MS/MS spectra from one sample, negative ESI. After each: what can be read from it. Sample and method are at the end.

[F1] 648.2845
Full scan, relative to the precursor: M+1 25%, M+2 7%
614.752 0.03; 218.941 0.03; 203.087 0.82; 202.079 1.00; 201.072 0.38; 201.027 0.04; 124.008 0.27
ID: Tentative formulas, best first: C33H46NO10S- (90% of fragment height). If right, neutral C33H47NO10S, [M-H]-. It comes off at 4.1 min. Collision energy 40.

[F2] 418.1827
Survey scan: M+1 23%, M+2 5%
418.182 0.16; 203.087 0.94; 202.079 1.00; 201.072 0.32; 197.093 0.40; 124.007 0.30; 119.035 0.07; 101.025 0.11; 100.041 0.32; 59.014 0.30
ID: Tentative formulas, best first: C17H28N3O9- (78% of fragment height). If right, neutral C17H29N3O9, [M-H]-. If C17H28N3O9-: assigned ions: 197.093 C9H13N2O3-, 119.035 C4H7O4-, 101.025 C4H5O3-, 100.041 C4H6NO2-, 59.014 C2H3O2-. It comes off at 4.1 min. Collision energy 40.

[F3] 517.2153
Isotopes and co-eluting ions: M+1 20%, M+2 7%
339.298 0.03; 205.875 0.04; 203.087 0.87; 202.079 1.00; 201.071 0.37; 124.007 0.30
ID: Tentative formulas, best first: C30H33N2O4S- (89% of fragment height). It comes off at 4.1 min. Collision energy 40.

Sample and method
Mass spectrometer: Thermo Orbitrap Exploris 120
Sample metadata: run type: pooled QC; chromatography: HILIC; Premier ZHILIC column (2.1 × 100 mm, 1.7 μm); material: Colon
Dataset: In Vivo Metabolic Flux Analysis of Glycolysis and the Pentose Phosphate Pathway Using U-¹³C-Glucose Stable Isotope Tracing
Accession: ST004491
